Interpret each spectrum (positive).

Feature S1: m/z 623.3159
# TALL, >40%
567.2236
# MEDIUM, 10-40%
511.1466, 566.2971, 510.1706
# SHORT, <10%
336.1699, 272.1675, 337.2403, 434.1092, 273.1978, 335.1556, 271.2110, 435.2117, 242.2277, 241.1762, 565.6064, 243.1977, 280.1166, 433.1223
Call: Best ion formula, uncertain: C33H51O7P2+. What was isolated is the M+2 isotope of that ion. It comes off at 12.2 min.

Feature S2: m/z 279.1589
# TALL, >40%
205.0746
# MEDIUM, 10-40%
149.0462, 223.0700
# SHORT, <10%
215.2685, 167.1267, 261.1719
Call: Ion formula C16H23O4+; adduct and structure open. A better scan would help confirm this. Much of the strong signal is not assigned to this ion. It comes off at 12.3 min.

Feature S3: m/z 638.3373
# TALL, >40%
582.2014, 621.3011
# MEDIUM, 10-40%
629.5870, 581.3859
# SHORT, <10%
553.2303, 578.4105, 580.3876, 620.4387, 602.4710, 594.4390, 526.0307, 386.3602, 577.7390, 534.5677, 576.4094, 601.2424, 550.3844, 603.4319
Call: Best ion formula, uncertain: C33H54NO7P2+. Another ion of the same compound would help confirm this. Much of the strong signal is not assigned to this ion. It comes off at 12.4 min.

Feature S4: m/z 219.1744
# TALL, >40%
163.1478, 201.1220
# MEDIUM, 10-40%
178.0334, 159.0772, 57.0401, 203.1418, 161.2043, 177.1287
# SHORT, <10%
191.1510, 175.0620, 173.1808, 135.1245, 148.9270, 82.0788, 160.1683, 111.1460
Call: Best ion formula, uncertain: C15H23O+. It comes off at 12.5 min.

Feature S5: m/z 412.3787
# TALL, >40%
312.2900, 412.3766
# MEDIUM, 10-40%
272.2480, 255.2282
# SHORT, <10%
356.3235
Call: Best ion formula, uncertain: C25H50NO3+. It comes off at 12.8 min.

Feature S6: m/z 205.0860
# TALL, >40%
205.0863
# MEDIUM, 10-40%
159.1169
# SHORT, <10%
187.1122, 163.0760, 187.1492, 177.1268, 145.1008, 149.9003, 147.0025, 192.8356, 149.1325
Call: Best ion formula, uncertain: C12H13O3+. A better scan would help confirm this. It comes off at 12.9 min.

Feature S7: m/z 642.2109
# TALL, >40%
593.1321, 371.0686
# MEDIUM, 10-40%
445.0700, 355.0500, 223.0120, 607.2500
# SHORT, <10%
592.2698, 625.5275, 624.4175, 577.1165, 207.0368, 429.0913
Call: Likely siloxane background ion. A better scan would help confirm this. It comes off at 13.1 min.

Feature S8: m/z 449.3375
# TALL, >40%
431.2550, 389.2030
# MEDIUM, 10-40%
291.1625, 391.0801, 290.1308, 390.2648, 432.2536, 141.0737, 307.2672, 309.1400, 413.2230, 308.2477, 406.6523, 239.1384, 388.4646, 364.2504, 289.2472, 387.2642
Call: Ion formula C26H45N2O4+; adduct and structure open. A better scan would help confirm this. Much of the strong signal is not assigned to this ion. It comes off at 13.3 min.

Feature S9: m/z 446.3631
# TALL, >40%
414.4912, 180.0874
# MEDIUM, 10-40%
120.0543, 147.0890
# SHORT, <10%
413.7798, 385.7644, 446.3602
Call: Ion formula C28H48NO3+; adduct and structure open. A better scan would help confirm this. Much of the strong signal is not assigned to this ion. It comes off at 13.5 min.

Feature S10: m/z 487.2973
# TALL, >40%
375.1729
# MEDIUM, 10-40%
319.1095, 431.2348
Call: [M+H]+ of C29H43O4P; best candidate, uncertain: CC(C)(C)c1cc2c(c(C(C)(C)C)c1)OP(=O)(O)Oc1c(cc(C(C)(C)C)cc1C(C)(C)C)C2. Class: Organic phosphoric acids and derivatives. It comes off at 13.5 min.
Candidates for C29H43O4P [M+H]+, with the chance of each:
  CC(C)(C)c1cc2c(c(C(C)(C)C)c1)OP(=O)(O)Oc1c(cc(C(C)(C)C)cc1C(C)(C)C)C2 (0.54)
  CC(C)(C)c1ccc2c(C(C)(C)C)c1Cc1c(C(C)(C)C)ccc(c1C(C)(C)C)OP(=O)(O)O2 (0.04)
  COP1(=O)Oc2c(cc(C(C)(C)C)cc2C(C)(C)C)-c2cc(C(C)(C)C)cc(C(C)(C)C)c2O1 (0.04)
  CC(C)(C)c1cc2c(c(C(C)(C)C)c1)Cc1c(cc(C(C)(C)C)cc1C(C)(C)C)OP(=O)(O)O2 (0.04)
  not listed (0.34)

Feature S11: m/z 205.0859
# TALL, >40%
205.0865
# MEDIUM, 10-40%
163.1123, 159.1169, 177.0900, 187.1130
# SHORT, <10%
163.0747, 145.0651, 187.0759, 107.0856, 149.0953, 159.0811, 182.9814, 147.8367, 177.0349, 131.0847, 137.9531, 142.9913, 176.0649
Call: Best ion formula, uncertain: C12H13O3+. It comes off at 13.7 min.

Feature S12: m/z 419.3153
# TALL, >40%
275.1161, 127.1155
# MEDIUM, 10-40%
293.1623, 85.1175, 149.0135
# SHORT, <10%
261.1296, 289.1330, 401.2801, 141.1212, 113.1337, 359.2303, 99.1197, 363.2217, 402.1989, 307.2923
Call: Best ion formula, uncertain: C26H43O4+. A better scan would help confirm this. Much of the strong signal is not assigned to this ion. It comes off at 13.7 min.

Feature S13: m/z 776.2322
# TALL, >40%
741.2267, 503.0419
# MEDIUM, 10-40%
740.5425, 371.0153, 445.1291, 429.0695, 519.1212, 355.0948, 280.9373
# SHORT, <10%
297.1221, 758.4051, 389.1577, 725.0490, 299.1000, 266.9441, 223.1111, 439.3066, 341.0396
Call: Likely siloxane background ion. A better scan would help confirm this. It comes off at 13.7 min.

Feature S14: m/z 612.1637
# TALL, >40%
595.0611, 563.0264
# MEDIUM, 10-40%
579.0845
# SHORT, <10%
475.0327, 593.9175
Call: Likely siloxane background ion. A better scan would help confirm this. It comes off at 14.1 min.

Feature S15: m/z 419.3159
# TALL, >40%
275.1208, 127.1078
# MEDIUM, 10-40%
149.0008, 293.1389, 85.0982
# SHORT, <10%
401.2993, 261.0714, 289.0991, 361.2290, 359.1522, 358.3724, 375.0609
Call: Best ion formula, uncertain: C26H43O4+. A better scan would help confirm this. Much of the strong signal is not assigned to this ion. It comes off at 14.1 min.

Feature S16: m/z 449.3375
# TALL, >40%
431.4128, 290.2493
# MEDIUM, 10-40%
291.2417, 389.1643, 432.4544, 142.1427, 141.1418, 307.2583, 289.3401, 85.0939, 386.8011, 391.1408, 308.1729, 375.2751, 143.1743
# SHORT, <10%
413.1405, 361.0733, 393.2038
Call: Best ion formula, uncertain: C26H45N2O4+. A better scan would help confirm this. Much of the strong signal is not assigned to this ion. It comes off at 14.1 min.

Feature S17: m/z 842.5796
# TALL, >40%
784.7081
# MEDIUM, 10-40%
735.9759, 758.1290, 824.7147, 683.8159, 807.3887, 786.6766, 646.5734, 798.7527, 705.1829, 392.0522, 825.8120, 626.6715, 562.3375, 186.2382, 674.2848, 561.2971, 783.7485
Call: Best ion formula, uncertain: C50H76N5O6+. Another ion of the same compound would help confirm this. Much of the strong signal is not assigned to this ion. It comes off at 14.2 min.

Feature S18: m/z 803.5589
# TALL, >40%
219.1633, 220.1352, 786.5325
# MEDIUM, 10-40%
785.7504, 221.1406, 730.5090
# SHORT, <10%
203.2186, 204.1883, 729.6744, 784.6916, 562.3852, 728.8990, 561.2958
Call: Best ion formula, uncertain: C48H73N4O6+. What was isolated is the M+2 isotope of that ion. It comes off at 14.2 min.

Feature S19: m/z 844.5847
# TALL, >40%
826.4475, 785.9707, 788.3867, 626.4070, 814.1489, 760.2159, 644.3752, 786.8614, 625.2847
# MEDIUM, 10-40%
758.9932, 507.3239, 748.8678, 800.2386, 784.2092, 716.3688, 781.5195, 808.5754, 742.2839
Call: Best ion formula, uncertain: C49H83NO8P+. Much of the strong signal is not assigned to this ion. It comes off at 14.2 min.

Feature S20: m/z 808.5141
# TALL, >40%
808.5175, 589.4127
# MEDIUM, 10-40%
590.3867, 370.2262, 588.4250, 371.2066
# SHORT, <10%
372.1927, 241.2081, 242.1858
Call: Best ion formula, uncertain: C48H69N3NaO6+. What was isolated is the M+2 isotope of that ion. It comes off at 14.3 min.

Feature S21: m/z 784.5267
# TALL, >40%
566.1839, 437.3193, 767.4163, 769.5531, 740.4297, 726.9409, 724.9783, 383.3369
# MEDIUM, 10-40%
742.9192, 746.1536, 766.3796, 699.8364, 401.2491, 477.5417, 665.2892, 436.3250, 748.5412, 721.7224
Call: Best ion formula, uncertain: C48H70N3O6+. Another ion of the same compound would help confirm this. Much of the strong signal is not assigned to this ion. It comes off at 14.3 min.

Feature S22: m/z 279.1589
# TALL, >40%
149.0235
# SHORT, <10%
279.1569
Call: Ion C16H23O4+, likely [M+H]+ of C16H22O4; structure open. Class: Benzene and substituted derivatives. It comes off at 14.3 min.
Candidates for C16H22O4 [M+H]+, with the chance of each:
  Dibutyl phthalate, CCCCOC(=O)c1ccccc1C(=O)OCCCC (0.30)
  Diisobutyl phthalate, CC(C)COC(=O)c1ccccc1C(=O)OCC(C)C (0.05)
  Octyl hydrogen phthalate, CCCCCCCCOC(=O)c1ccccc1C(=O)O (0.05)
  not listed (0.60)

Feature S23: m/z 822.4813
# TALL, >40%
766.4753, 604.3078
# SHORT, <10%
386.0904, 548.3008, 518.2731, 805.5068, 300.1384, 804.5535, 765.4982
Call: Best ion formula, uncertain: C48H69KN3O6+. Another ion of the same compound would help confirm this. It comes off at 14.3 min.

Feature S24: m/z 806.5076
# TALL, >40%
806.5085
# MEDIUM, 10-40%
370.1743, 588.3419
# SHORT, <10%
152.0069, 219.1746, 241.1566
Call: Tentatively CC(C)Cc1cc(Cn2c(=O)n(Cc3cc(CC(C)C)c(O)c(C(C)(C)C)c3)c(=O)n(Cc3cc(CC(C)C)c(O)c(C(C)(C)C)c3)c2=O)cc(C(C)(C)C)c1O or a related isomer (C48H69N3O6, [M+Na]+). Class: Benzene and substituted derivatives. It comes off at 14.4 min.
Candidates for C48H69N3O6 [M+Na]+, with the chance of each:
  Irganox 3114, CC(C)(C)c1cc(Cn2c(=O)n(Cc3cc(C(C)(C)C)c(O)c(C(C)(C)C)c3)c(=O)n(Cc3cc(C(C)(C)C)c(O)c(C(C)(C)C)c3)c2=O)cc(C(C)(C)C)c1O (0.30)
  CC(C)Cc1cc(Cn2c(=O)n(Cc3cc(CC(C)C)c(O)c(C(C)(C)C)c3)c(=O)n(Cc3cc(CC(C)C)c(O)c(C(C)(C)C)c3)c2=O)cc(C(C)(C)C)c1O (0.03)
  not listed (0.67)

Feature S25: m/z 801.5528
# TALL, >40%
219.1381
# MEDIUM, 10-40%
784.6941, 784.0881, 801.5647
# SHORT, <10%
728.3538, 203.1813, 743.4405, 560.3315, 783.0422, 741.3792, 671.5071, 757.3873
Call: Ion C48H73N4O6+, likely [M+NH4]+ of C48H69N3O6; structure open. Class: Benzene and substituted derivatives. Another ion of the same compound would help confirm this. It comes off at 14.6 min.

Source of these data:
Mass spectrometer: LTQ Velos ETD
Run type: pooled QC
Method: lipidomics LC-MS/MS positive mode
Title: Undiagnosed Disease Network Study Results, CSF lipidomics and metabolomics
